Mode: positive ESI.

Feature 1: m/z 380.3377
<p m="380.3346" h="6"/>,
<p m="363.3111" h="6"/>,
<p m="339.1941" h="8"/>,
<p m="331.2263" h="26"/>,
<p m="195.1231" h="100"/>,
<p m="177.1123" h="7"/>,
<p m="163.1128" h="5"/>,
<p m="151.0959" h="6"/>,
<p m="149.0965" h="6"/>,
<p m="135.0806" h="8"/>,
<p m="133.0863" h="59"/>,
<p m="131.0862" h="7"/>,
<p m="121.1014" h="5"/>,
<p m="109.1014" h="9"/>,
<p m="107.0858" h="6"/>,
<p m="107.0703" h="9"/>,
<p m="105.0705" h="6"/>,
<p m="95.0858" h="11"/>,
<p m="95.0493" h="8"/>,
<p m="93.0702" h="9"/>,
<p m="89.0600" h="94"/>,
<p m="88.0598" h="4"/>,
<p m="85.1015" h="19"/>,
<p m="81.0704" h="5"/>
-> [M+NH4]+ of C20H42O5; probably 3,6,9,12-Tetraoxatetracosan-1-ol, CCCCCCCCCCCCOCCOCCOCCOCCO or a near isomer. Likely class: Organooxygen compounds. Observed at 10.9 min.
Fragment ions: 380.3346 = precursor; 363.3111 = C20H43O5+ (NH3 lost); 195.1231 = C8H19O5+; 163.1128 = C11H15O+; 151.0959 = C6H15O4+; 149.0965 = C10H13O+; 135.0806 = C9H11O+; 131.0862 = C10H11+; 121.1014 = C9H13+; 109.1014 = C8H13+; 107.0858 = C8H11+; 107.0703 = C4H11O3+; 105.0705 = C8H9+; 95.0858 = C7H11+; 95.0493 = C6H7O+; 93.0702 = C7H9+; 85.1015 = C6H13+; 81.0704 = C6H9+
Structure candidates for C20H42O5 [M+NH4]+, most likely first: 0.79 3,6,9,12-Tetraoxatetracosan-1-ol, CCCCCCCCCCCCOCCOCCOCCOCCO; 0.06 2-[2-[2-[2-(3-methylundecoxy)ethoxy]ethoxy]ethoxy]ethanol, CCCCCCCCC(C)CCOCCOCCOCCOCCO; 0.15 other

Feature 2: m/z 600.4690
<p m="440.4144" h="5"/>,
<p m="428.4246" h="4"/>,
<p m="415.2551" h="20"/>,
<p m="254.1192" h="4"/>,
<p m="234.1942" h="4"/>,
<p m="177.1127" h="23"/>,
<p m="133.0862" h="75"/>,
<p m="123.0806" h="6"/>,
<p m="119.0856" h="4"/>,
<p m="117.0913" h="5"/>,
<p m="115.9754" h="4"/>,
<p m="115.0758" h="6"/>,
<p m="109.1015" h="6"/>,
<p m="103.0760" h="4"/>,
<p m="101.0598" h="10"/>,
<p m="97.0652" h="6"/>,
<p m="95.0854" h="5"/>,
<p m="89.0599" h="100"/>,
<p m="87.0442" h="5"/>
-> [M+NH4]+ of C30H62O10; probably Polidocanol, CCCCCCCCCCCCOCCOCCOCCOCCOCCOCCOCCOCCOCCO or a near isomer. Likely class: Organooxygen compounds. Observed at 10.8 min.
Fragment ions: 415.2551 = C18H39O10+; 177.1127 = C8H17O4+; 133.0862 = C6H13O3+; 123.0806 = C8H11O+; 117.0913 = C6H13O2+; 115.0758 = C6H11O2+; 109.1015 = C8H13+; 101.0598 = C5H9O2+; 97.0652 = C6H9O+; 95.0854 = C7H11+; 89.0599 = C4H9O2+; 87.0442 = C4H7O2+
Structure candidates for C30H62O10 [M+NH4]+, most likely first: 0.83 Polidocanol, CCCCCCCCCCCCOCCOCCOCCOCCOCCOCCOCCOCCOCCO; 0.17 other

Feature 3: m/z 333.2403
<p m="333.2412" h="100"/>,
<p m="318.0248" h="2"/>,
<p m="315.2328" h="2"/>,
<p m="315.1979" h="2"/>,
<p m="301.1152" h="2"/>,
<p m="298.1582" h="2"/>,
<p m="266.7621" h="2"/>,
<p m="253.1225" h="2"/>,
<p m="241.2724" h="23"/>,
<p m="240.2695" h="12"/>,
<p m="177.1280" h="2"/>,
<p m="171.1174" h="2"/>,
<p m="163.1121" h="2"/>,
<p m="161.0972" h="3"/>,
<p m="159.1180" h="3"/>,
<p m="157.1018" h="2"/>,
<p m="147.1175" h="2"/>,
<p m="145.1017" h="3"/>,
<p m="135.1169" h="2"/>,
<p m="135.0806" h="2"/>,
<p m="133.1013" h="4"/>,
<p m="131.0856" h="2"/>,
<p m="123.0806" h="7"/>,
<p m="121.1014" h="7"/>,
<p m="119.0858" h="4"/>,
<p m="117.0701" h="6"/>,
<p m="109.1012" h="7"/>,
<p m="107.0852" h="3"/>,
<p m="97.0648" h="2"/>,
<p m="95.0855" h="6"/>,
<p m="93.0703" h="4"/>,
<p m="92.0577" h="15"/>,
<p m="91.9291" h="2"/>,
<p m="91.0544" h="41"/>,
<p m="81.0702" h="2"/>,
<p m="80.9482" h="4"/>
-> Tentatively the lipid FA 19:2;O (C19H34O3, [M+Na]+). Observed at 10.7 min.
Fragment ions: 333.2412 = precursor; 177.1280 = C12H17O+; 171.1174 = C13H15+; 163.1121 = C11H15O+; 161.0972 = C11H13O+; 159.1180 = C12H15+; 157.1018 = C12H13+; 147.1175 = C11H15+; 145.1017 = C11H13+; 135.1169 = C10H15+; 135.0806 = C9H11O+; 133.1013 = C10H13+; 131.0856 = C10H11+; 123.0806 = C8H11O+; 121.1014 = C9H13+; 119.0858 = C9H11+; 117.0701 = C9H9+; 109.1012 = C8H13+; 107.0852 = C8H11+; 97.0648 = C6H9O+; 95.0855 = C7H11+; 93.0703 = C7H9+; 91.0544 = C7H7+; 81.0702 = C6H9+

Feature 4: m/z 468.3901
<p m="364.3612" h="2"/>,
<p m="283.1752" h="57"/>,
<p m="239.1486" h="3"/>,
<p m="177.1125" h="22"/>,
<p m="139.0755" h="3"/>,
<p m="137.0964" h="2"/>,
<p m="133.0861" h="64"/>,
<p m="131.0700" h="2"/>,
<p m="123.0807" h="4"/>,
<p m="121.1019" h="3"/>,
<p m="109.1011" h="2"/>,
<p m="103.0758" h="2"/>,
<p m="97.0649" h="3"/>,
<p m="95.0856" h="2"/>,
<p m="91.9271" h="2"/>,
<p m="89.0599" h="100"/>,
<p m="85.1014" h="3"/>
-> Ion C24H54NO7+, likely [M+NH4]+ of C24H50O7; structure open. Likely class: Organooxygen compounds. Observed at 10.8 min.
Fragment ions: 283.1752 = C12H27O7+; 123.0807 = C8H11O+
Structure candidates for C24H50O7 [M+NH4]+, most likely first: 0.38 Hexaethylene glycol monododecyl ether, CCCCCCCCCCCCOCCOCCOCCOCCOCCOCCO; 0.05 CCCCCCCCCCC(C)OCCOCCOCCOCCOCCOCCO (in silico); 0.57 other

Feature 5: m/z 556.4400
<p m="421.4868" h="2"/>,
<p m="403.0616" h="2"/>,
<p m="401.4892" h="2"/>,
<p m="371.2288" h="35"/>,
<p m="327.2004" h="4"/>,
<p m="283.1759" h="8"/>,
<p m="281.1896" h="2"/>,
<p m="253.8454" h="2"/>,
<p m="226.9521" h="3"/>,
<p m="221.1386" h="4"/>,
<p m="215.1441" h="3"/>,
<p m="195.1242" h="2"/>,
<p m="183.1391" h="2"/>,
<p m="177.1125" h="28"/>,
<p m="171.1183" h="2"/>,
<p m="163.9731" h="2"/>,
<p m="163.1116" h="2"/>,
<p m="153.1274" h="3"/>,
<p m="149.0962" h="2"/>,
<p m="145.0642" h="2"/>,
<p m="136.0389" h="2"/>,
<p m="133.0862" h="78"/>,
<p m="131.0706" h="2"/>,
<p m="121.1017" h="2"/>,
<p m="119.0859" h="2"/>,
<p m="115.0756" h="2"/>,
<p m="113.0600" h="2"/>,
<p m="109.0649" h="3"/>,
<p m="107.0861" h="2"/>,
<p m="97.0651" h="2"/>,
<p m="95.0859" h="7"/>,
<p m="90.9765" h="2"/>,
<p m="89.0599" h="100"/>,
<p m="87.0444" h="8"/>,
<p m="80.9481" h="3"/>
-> [M+NH4]+ of C28H58O9; probably Octaethylene glycol monododecyl ether, CCCCCCCCCCCCOCCOCCOCCOCCOCCOCCOCCOCCO or a near isomer. Likely class: Organooxygen compounds. Observed at 10.8 min.
Fragment ions: 371.2288 = C16H35O9+; 283.1759 = C12H27O7+; 177.1125 = C8H17O4+; 133.0862 = C6H13O3+; 95.0859 = C7H11+; 89.0599 = C4H9O2+; 87.0444 = C4H7O2+
Structure candidates for C28H58O9 [M+NH4]+, most likely first: 0.73 Octaethylene glycol monododecyl ether, CCCCCCCCCCCCOCCOCCOCCOCCOCCOCCOCCOCCO; 0.27 other

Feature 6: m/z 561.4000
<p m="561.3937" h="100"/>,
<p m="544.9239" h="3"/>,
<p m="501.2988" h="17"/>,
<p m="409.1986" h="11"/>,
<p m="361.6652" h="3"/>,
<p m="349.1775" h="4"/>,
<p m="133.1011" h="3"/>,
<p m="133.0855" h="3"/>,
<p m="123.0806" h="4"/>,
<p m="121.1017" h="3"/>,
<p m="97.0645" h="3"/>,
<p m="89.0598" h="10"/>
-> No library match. Formula: undetermined. Small ions: 133.1011 C10H13+, 123.0806 C8H11O+, 121.1017 C9H13+, 89.0598 C4H9O2+. Observed at 10.8 min.

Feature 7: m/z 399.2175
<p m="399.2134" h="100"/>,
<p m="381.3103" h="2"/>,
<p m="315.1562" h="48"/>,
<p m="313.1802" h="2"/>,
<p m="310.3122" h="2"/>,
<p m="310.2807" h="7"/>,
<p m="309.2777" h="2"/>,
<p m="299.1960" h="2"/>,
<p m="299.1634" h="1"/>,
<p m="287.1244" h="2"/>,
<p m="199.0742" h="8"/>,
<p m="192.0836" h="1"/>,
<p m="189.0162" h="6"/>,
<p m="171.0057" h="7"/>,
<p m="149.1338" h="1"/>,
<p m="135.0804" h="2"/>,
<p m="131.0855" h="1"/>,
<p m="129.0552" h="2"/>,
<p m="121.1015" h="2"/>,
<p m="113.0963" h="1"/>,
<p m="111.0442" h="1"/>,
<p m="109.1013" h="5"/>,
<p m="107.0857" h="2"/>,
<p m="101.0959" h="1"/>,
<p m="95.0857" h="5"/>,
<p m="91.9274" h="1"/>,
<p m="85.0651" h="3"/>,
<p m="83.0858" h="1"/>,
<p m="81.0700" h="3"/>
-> Tentative composition C22H32NaO5+. Observed at 10.8 min.
Fragment ions: 399.2134 = precursor; 315.1562 = C17H24NaO4+ (C5H8O lost); 313.1802 = C20H25O3+ (C2H7NaO2 lost); 199.0742 = C11H12NaO2+; 189.0162 = C8H6NaO4+; 121.1015 = C9H13+; 109.1013 = C8H13+; 95.0857 = C7H11+; 85.0651 = C5H9O+; 81.0700 = C6H9+

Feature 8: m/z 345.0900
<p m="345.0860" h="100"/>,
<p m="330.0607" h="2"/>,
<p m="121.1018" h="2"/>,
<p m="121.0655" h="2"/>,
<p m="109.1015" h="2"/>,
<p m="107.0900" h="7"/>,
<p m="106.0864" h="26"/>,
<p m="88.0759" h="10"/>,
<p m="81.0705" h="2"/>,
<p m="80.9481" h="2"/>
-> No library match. Formula candidates: C17H17N2O4S+ 0.22; C11H18N2NaO9+ 0.11. Small ions: 121.1018 C9H13+, 121.0655 C8H9O+, 109.1015 C8H13+, 106.0864 C4H12NO2+, 88.0759 C4H10NO+, 81.0705 C6H9+. Observed at 10.9 min.

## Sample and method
Source: Pseudo-nitzschia delicatissima
Mass spectrometer: Q-Exactive
This injection: extract: filtered (DOM); material: culture dissolved organic matter
Dataset: Pseudonitzschia Metabolomes
Tags: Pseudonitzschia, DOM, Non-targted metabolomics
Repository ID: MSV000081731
